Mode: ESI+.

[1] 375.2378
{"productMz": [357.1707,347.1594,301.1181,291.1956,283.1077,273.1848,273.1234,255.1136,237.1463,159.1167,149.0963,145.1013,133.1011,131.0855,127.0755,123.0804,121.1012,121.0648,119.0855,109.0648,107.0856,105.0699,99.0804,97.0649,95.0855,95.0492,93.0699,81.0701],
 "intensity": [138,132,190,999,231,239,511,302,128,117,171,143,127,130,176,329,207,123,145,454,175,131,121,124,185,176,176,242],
 "annotation": ["","","","C18H27O3+","","C18H25O2+","","","","C12H15+","C10H13O+","C11H13+","C10H13+","C10H11+","C7H11O2+","C8H11O+","C9H13+","C8H9O+","C9H11+","C7H9O+","C8H11+","C8H9+","C6H11O+","C6H9O+","C7H11+","C6H7O+","C7H9+","C6H9+"]}
Annotation?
C19H35O7+; most likely C19H34O7 as [M+H]+. No structure assigned. Estimated probability 0.88. Observed at 387 s.

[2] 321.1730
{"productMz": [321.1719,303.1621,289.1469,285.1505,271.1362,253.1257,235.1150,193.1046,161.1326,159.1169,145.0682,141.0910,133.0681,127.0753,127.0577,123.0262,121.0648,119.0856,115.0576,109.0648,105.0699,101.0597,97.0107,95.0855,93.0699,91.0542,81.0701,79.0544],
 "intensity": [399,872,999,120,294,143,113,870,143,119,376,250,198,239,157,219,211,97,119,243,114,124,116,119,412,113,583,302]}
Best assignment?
Mass differences fit H2O to 303.1621, CH4O to 289.1469. Formula candidates: C15H29O5S+, score 0.60. Top candidate: [M+H]+ of C15H28O5S. If C15H29O5S+: peaks explained: 303.1621 C15H27O4S+, 289.1469 C14H25O4S+, 271.1362 C14H23O3S+, 253.1257 C14H21O2S+, 235.1150 C14H19OS+, 193.1046 C12H17S+, 161.1326 C12H17+, 159.1169 C12H15+, 145.0682 C7H13OS+, 141.0910 C8H13O2+, 133.0681 C6H13OS+, 127.0753 C7H11O2+, 127.0577 C7H11S+, 123.0262 C7H7S+, 121.0648 C8H9O+, 119.0856 C9H11+, 115.0576 C6H11S+, 109.0648 C7H9O+, 105.0699 C8H9+, 101.0597 C5H9O2+, 97.0107 C5H5S+, 95.0855 C7H11+, 93.0699 C7H9+, 91.0542 C7H7+, 81.0701 C6H9+, 79.0544 C6H7+. Observed at 360 s.

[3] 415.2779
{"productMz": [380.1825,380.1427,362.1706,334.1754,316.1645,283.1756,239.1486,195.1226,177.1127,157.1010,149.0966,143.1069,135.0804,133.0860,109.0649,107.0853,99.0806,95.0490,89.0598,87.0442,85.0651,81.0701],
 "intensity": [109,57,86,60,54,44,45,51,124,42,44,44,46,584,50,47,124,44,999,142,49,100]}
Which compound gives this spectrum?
Small ions: 133.0860 C6H13O3+, 109.0649 C7H9O+, 99.0806 C6H11O+, 89.0598 C4H9O2+, 87.0442 C4H7O2+, 81.0701 C6H9+. Observed at 365 s.

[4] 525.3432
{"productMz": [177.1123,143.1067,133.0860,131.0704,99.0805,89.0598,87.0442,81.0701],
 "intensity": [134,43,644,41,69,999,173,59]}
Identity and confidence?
Small ions: 133.0860 C6H13O3+, 99.0805 C6H11O+, 89.0598 C4H9O2+, 87.0442 C4H7O2+, 81.0701 C6H9+. Formula candidates: C29H49O8+, score 0.47. Observed at 385 s.

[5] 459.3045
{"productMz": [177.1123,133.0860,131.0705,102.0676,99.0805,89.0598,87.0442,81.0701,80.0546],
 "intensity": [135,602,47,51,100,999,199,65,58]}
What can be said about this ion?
Small ions: 133.0860 C6H13O3+, 99.0805 C6H11O+, 89.0598 C4H9O2+, 87.0442 C4H7O2+, 81.0701 C6H9+. Observed at 369 s.

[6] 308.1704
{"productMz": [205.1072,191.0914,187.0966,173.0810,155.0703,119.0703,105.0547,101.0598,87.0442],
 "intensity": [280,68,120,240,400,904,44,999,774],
 "annotation": ["C9H17O5+","C8H15O5+","C9H15O4+","C8H13O4+","C8H11O3+","C5H11O3+","C4H9O3+","C5H9O2+","C4H7O2+"]}
Which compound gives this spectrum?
[M+NH4]+ of C13H22O7; best candidate, uncertain: COC(=O)CC(C)OC(=O)CC(C)OC(=O)CC(C)O. Estimated probability 0.51. Observed at 380 s.
Ranked candidates for C13H22O7 [M+NH4]+: 0.51 COC(=O)CC(C)OC(=O)CC(C)OC(=O)CC(C)O | 0.49 none of these

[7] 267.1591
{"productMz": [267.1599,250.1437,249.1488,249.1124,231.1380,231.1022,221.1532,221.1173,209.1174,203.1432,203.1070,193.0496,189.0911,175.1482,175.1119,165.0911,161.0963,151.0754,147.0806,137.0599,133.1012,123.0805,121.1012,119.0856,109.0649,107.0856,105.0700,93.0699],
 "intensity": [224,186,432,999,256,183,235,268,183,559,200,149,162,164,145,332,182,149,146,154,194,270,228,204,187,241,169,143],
 "annotation": ["precursor","","C15H21O3+","","C15H19O2+","","C14H21O2+","C13H17O3+","C12H17O3+","C14H19O+","C13H15O2+","","C12H13O2+","C13H19+","C12H15O+","C10H13O2+","C11H13O+","C9H11O2+","C10H11O+","C8H9O2+","C10H13+","C8H11O+","C9H13+","C9H11+","C7H9O+","C8H11+","C8H9+","C7H9+"]}
What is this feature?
Composition C15H23O4+; not identified further. Estimated probability 1.00. Observed at 368 s.

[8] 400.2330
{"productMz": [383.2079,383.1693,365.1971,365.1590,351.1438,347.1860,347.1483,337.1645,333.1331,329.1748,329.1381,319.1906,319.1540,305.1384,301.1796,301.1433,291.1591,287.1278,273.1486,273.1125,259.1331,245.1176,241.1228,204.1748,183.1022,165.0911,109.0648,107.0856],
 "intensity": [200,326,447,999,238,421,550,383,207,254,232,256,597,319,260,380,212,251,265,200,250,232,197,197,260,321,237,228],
 "annotation": ["","","C20H29O6+","","","C20H27O5+","","C18H25O6+","","C20H25O4+","","C19H27O4+","C18H23O5+","C17H21O5+","C19H25O3+","C18H21O4+","C17H23O4+","C17H19O4+","C17H21O3+","","","","","C14H22N+","C10H15O3+","C10H13O2+","C7H9O+","C8H11+"]}
Annotation?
C20H34NO7+; most likely C20H30O7 as [M+NH4]+. No structure assigned. Estimated probability 0.75. Observed at 383 s.

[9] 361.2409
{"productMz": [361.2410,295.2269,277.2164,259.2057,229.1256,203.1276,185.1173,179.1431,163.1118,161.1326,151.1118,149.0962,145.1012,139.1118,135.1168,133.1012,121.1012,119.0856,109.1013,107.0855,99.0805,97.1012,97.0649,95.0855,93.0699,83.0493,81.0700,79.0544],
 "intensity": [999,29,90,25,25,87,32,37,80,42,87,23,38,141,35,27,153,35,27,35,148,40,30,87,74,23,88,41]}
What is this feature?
Formula candidates: C19H37O4S+, score 0.56. Top candidate: [M+H]+ of C19H36O4S. If C19H37O4S+: peaks explained: 295.2269 C18H31O3+, 277.2164 C18H29O2+, 259.2057 C18H27O+, 229.1256 C12H21O2S+, 203.1276 C10H19O4+, 185.1173 C10H17O3+, 179.1431 C12H19O+, 163.1118 C11H15O+, 161.1326 C12H17+, 151.1118 C10H15O+, 149.0962 C10H13O+, 145.1012 C11H13+, 139.1118 C9H15O+, 135.1168 C10H15+, 133.1012 C10H13+, 121.1012 C9H13+, 119.0856 C9H11+, 109.1013 C8H13+, 107.0855 C8H11+, 99.0805 C6H11O+, 97.1012 C7H13+, 97.0649 C6H9O+, 95.0855 C7H11+, 93.0699 C7H9+, 83.0493 C5H7O+, 81.0700 C6H9+, 79.0544 C6H7+. Observed at 364 s.

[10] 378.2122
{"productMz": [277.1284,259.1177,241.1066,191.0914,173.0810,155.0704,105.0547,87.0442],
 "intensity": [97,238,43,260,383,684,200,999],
 "annotation": ["C12H21O7+","C12H19O6+","","C8H15O5+","C8H13O4+","C8H11O3+","C4H9O3+","C4H7O2+"]}
What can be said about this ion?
Tentative composition C17H32NO8+. Estimated probability 0.68. Observed at 376 s.

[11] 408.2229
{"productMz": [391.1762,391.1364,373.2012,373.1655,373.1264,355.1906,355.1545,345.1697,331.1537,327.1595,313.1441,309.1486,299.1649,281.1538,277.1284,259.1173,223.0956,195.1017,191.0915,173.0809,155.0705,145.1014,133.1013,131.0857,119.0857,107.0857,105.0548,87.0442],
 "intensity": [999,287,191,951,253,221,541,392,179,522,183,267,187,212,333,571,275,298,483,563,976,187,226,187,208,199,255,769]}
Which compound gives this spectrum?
Small ions: 173.0809 C8H13O4+, 155.0705 C8H11O3+, 145.1014 C11H13+, 133.1013 C10H13+, 131.0857 C10H11+, 119.0857 C9H11+, 107.0857 C8H11+, 105.0548 C4H9O3+, 87.0442 C4H7O2+. Observed at 379 s.

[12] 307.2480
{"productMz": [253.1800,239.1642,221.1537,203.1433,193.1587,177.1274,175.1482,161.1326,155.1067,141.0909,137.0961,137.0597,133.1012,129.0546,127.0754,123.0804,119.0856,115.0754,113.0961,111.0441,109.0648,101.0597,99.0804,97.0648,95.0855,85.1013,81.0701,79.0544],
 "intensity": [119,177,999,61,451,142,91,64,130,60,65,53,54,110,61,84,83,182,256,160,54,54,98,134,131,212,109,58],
 "annotation": ["","","","","C13H21O+","","C13H19+","C12H17+","C9H15O2+","C8H13O2+","C9H13O+","","C10H13+","C6H9O3+","C7H11O2+","C8H11O+","C9H11+","C6H11O2+","C7H13O+","C6H7O2+","C7H9O+","C5H9O2+","C6H11O+","C6H9O+","C7H11+","C6H13+","C6H9+","C6H7+"]}
Best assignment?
Tentative composition C16H35O5+. This scan alone may not settle the call. Estimated probability 0.78. Observed at 369 s.

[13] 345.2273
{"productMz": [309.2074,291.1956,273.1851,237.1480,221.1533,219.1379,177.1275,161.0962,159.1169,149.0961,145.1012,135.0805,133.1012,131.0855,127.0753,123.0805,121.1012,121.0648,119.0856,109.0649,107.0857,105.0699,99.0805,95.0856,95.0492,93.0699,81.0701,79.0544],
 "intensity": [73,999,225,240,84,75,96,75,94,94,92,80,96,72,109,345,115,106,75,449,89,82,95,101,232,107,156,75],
 "annotation": ["","C18H27O3+","C18H25O2+","","","","C12H17O+","C11H13O+","C12H15+","C10H13O+","C11H13+","C9H11O+","C10H13+","C10H11+","C7H11O2+","C8H11O+","C9H13+","C8H9O+","C9H11+","C7H9O+","C8H11+","C8H9+","C6H11O+","C7H11+","C6H7O+","C7H9+","C6H9+","C6H7+"]}
Identity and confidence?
[M+H]+ of C18H32O6; a weak lead is delta14-9-PhytoF, CCC(O)C=CC(O)C1CC(O)C(CCCCCCCC(=O)O)O1 or something close to it. Estimated probability 0.50. Observed at 371 s.
Ranked candidates for C18H32O6 [M+H]+: 0.08 delta14-9-PhytoF, CCC(O)C=CC(O)C1CC(O)C(CCCCCCCC(=O)O)O1 | 0.05 FA 18:2+4O, CCC(O)C1CC(O)C(C=CC(O)CCCCCCCC(=O)O)O1 | 0.04 delta14-10-PhytoF, CCC(O)C=CC1OC(C(O)CCCCCCCC(=O)O)CC1O | 0.83 none of these

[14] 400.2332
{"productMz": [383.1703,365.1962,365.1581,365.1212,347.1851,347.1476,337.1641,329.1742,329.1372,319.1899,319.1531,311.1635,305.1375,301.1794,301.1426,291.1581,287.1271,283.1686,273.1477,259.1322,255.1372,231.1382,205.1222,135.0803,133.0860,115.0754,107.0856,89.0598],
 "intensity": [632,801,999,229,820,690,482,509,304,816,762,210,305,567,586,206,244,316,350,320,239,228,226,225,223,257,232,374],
 "annotation": ["","C20H29O6+","","","C20H27O5+","","C18H25O6+","C20H25O4+","","C19H27O4+","","C20H23O3+","C17H21O5+","C19H25O3+","","","C17H19O4+","C19H23O2+","C17H21O3+","","C17H19O2+","","C13H17O2+","C9H11O+","C6H13O3+","C6H11O2+","C8H11+","C4H9O2+"]}
What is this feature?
C20H34NO7+; most likely C20H30O7 as [M+NH4]+. No structure assigned. Estimated probability 0.90. Observed at 360 s.

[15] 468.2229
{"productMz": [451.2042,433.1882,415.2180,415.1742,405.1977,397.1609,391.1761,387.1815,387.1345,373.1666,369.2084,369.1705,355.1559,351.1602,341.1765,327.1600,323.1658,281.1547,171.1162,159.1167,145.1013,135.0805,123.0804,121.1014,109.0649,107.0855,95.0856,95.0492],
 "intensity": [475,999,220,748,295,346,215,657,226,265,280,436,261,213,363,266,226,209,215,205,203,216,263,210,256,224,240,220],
 "annotation": ["","","","C23H27O7+","","","C21H27O7+","C22H27O6+","","","","C22H25O5+","","C22H23O4+","","C20H23O4+","","","C13H15+","C12H15+","C11H13+","C9H11O+","C8H11O+","C9H13+","C7H9O+","C8H11+","C7H11+","C6H7O+"]}
What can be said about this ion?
C23H34NO9+; most likely C23H30O9 as [M+NH4]+. No structure assigned. Estimated probability 0.91. Observed at 377 s.

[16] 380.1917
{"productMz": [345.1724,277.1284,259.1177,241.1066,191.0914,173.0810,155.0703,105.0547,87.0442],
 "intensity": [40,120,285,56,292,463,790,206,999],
 "annotation": ["","C12H21O7+","C12H19O6+","","C8H15O5+","C8H13O4+","C8H11O3+","C4H9O3+","C4H7O2+"]}
Best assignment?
Likely CC(O)CC(=O)OC(C)CC(=O)OC(C)CC(=O)OC(C)CC(=O)O (C16H26O9, [M+NH4]+). Estimated probability 0.71. Observed at 381 s.
Ranked candidates for C16H26O9 [M+NH4]+: 0.71 CC(O)CC(=O)OC(C)CC(=O)OC(C)CC(=O)OC(C)CC(=O)O | 0.29 none of these

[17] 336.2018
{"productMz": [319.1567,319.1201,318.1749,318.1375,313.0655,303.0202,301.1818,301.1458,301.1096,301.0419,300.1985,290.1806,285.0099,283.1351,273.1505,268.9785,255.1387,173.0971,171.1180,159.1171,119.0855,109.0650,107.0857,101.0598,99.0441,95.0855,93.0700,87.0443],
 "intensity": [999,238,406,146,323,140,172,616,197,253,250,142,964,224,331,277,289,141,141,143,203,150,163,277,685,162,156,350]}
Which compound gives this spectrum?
Tentative composition C15H30NO7+. This scan alone may not settle the call. Some main peaks are unassigned, so the spectrum may be mixed. Observed at 381 s.

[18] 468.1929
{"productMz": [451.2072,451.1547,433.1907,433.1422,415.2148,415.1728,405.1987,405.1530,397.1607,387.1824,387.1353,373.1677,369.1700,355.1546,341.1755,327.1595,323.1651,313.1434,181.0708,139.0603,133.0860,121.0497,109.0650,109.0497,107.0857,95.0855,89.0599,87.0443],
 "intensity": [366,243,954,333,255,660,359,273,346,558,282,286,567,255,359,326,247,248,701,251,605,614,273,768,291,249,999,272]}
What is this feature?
Small ions: 133.0860 C6H13O3+, 121.0497 C4H9O4+, 109.0650 C7H9O+, 109.0497 C3H9O4+, 107.0857 C8H11+, 95.0855 C7H11+, 89.0599 C4H9O2+, 87.0443 C4H7O2+. Observed at 373 s.

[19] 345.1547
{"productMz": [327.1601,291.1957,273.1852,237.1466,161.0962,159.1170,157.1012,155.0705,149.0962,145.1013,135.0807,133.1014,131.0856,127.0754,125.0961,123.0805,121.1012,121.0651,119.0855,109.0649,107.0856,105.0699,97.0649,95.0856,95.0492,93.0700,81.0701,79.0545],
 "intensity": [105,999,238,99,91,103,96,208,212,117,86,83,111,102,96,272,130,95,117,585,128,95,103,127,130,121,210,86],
 "annotation": ["","","","","C11H13O+","C12H15+","C12H13+","C8H11O3+","C10H13O+","C11H13+","C9H11O+","C10H13+","C10H11+","C7H11O2+","C8H13O+","C8H11O+","C9H13+","C8H9O+","C9H11+","C7H9O+","C8H11+","C8H9+","C6H9O+","C7H11+","C6H7O+","C7H9+","C6H9+","C6H7+"]}
Identity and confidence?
C16H25O8+; most likely C16H24O8 as [M+H]+. No structure assigned. This scan alone may not settle the call. Estimated probability 0.77. Observed at 380 s.

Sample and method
Source given for the study: environmental samples
MS platform: Q Exactive
Study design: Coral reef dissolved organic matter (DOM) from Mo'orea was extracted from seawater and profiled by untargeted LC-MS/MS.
Setting: coral reef, Mo'orea
Material: seawater DOM (PPL extract)
Method: Q Exactive LC-MS/MS, PPL extract
Title: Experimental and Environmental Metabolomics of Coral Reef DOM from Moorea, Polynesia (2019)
